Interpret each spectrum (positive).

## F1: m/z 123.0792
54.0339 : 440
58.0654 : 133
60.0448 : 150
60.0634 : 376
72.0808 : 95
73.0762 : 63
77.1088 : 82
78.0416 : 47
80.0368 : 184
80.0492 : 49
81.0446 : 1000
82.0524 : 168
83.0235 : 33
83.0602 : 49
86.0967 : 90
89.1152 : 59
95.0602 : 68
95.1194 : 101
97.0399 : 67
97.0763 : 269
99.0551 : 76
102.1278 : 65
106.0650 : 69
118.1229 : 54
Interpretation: Small ions: 95.0602 C5H7N2+, 81.0446 C4H5N2+, 54.0339 C3H4N+.

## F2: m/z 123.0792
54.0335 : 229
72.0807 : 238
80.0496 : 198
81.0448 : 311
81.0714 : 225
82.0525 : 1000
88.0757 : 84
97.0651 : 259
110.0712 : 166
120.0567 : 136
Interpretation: Small ions: 110.0712 C5H8N3+, 97.0651 C6H9O+, 81.0448 C4H5N2+, 80.0496 C5H6N+, 54.0335 C3H4N+. Commonly read as 110.0712 (histidine immonium), though other structures fit.

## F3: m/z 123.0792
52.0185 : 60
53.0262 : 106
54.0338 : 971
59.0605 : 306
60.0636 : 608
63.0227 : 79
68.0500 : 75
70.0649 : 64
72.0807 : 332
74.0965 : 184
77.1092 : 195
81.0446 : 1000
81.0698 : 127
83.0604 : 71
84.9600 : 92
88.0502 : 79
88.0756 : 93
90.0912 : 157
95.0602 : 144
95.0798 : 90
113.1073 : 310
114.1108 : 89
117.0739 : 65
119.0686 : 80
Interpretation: Small ions: 95.0602 C5H7N2+, 83.0604 C4H7N2+, 81.0698 C6H9+, 81.0446 C4H5N2+, 74.0965 C4H12N+, 68.0500 C4H6N+, 63.0227 C5H3+, 54.0338 C3H4N+, 52.0185 C3H2N+.

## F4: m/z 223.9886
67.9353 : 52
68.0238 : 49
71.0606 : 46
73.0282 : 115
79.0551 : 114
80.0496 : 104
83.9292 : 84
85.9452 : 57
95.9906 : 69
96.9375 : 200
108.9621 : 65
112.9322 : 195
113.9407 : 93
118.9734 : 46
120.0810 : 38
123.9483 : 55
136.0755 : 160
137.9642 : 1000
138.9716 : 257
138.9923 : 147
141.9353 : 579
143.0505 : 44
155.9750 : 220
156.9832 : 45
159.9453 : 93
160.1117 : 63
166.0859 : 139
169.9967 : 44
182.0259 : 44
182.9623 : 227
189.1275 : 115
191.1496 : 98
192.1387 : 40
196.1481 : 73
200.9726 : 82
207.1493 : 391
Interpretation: Unassigned.

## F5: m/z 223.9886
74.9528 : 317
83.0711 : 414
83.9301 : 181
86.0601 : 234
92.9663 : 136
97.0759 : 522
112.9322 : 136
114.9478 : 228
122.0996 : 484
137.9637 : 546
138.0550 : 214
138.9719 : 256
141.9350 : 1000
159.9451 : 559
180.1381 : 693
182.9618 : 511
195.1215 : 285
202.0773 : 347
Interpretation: No confident match or formula.

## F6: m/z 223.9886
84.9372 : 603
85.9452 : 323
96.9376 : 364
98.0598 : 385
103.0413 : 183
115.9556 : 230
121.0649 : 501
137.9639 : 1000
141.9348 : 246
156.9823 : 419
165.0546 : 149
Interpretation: Reads as inorganic or metal-containing ion.

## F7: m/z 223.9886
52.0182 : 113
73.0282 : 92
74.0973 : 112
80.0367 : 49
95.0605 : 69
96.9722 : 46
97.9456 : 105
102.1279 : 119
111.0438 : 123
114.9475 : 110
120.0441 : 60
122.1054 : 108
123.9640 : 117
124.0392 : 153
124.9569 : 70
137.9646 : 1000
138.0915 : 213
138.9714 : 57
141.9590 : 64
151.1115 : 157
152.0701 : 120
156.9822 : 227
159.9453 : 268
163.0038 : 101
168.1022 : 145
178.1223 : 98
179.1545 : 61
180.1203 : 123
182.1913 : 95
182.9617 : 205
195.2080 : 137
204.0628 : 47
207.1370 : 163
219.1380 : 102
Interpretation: Not annotated.

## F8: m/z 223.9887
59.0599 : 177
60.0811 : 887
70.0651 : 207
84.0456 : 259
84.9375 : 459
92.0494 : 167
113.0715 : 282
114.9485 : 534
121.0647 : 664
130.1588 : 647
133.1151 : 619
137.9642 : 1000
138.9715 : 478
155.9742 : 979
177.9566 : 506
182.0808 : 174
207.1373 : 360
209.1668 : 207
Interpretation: Unknown.

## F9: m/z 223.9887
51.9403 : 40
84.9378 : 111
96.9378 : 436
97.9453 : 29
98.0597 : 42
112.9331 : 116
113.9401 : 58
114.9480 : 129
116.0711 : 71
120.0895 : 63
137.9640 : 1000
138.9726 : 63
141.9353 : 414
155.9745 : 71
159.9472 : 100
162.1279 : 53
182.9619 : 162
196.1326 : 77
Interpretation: Reads as inorganic or metal-containing ion.

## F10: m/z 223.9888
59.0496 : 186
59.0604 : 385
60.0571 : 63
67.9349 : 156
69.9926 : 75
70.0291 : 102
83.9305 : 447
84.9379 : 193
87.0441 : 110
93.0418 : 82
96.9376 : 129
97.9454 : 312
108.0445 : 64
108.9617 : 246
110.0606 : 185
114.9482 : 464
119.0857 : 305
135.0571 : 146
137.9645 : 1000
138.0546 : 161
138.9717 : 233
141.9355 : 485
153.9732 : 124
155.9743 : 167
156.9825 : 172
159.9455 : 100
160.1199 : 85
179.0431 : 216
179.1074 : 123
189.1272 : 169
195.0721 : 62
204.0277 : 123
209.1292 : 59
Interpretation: Unknown.

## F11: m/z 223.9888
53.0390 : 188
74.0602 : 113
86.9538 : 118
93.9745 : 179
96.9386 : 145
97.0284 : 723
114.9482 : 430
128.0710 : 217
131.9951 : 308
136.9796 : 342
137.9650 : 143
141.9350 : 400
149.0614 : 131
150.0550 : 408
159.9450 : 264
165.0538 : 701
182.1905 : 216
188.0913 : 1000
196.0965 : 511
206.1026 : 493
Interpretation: No annotation.

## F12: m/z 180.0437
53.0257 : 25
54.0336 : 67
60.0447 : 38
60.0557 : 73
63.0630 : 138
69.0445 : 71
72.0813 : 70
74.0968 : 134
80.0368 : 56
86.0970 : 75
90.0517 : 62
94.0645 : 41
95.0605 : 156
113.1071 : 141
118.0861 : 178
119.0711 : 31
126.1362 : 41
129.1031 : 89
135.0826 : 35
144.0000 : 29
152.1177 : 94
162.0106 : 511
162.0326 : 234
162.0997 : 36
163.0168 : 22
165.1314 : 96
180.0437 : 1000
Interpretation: Precursor loses H2O to 162.0326. Small ions: 72.0813 C4H10N+, 69.0445 C3H5N2+, 60.0447 C2H6NO+, 54.0336 C3H4N+.

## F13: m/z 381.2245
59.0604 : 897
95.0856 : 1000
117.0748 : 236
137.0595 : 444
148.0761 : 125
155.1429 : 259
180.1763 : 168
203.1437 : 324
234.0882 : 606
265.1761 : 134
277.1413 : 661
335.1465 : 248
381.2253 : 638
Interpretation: Small ions: 155.1429 C10H19O+, 95.0856 C7H11+, 59.0604 C2H7N2+.

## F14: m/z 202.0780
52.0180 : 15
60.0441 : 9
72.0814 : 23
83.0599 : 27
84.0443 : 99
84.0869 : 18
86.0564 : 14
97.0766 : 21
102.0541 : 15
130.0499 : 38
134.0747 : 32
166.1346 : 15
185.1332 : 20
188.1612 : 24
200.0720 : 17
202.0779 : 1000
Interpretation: Small ions: 97.0766 C5H9N2+, 60.0441 C2H6NO+.

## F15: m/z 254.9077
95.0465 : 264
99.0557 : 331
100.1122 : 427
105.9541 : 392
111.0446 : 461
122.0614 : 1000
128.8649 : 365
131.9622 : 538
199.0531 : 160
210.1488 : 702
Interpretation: Unknown.
